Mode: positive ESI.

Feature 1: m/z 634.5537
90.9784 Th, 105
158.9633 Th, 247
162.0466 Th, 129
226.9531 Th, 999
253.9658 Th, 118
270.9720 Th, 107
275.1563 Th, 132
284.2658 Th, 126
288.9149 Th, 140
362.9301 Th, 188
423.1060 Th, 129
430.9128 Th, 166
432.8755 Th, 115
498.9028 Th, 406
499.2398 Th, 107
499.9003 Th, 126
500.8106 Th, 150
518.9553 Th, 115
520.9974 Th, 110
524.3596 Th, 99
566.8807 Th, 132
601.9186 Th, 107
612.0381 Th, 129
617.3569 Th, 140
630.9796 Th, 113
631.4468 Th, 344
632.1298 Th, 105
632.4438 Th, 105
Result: Likely inorganic or metal-containing ion. Eluted at 9.2 min.

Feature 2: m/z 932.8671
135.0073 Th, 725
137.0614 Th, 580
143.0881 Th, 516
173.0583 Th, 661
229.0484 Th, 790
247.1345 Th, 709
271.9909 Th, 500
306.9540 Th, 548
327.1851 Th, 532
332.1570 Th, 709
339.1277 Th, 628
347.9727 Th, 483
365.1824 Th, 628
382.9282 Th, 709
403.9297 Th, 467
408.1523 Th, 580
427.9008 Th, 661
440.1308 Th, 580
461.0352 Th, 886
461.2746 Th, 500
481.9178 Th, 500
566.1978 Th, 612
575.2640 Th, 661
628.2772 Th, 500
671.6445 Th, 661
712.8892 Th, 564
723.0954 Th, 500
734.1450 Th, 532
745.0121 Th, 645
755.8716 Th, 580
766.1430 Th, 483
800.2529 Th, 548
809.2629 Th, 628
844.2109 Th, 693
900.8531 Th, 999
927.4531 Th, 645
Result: Tentative composition C59H114NO6+. Some main peaks are unassigned, so the spectrum may be mixed. Eluted at 5.1 min.

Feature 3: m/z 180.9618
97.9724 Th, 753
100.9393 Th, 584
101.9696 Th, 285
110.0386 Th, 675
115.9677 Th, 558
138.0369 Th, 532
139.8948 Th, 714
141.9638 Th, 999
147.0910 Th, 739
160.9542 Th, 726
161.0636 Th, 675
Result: Likely inorganic or metal-containing ion. Eluted at 3.0 min.

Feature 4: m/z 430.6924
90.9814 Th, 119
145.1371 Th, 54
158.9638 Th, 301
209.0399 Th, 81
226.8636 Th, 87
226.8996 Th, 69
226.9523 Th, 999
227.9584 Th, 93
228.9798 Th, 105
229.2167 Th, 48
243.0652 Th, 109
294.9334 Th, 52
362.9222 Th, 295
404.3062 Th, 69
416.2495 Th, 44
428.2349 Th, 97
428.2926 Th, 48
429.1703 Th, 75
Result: Likely inorganic or metal-containing ion. Eluted at 9.8 min.

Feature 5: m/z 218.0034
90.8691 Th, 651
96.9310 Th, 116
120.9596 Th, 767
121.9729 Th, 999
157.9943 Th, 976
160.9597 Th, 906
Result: Likely inorganic or metal-containing ion. Eluted at 0.5 min.

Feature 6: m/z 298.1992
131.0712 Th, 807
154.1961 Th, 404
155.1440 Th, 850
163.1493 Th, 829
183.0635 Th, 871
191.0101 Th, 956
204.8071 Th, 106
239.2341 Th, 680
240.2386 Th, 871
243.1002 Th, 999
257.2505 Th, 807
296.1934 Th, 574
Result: Tentative composition C14H29NNaO4+. Another ion of the same compound would help confirm this. Eluted at 6.2 min.

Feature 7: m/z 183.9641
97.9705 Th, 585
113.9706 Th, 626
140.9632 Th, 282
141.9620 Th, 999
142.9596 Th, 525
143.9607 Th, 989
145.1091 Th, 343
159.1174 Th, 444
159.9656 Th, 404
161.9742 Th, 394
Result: Likely inorganic or metal-containing ion. Eluted at 2.6 min.

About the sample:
Sample origin: Homo sapiens
Mass spectrometer: maXis
Sample: clinical group: healthy; material: skin swab; method: electrospray ionization (positive), C18 reverse phase, maXis Impact; extract: ethanol-water (1:1)
Study: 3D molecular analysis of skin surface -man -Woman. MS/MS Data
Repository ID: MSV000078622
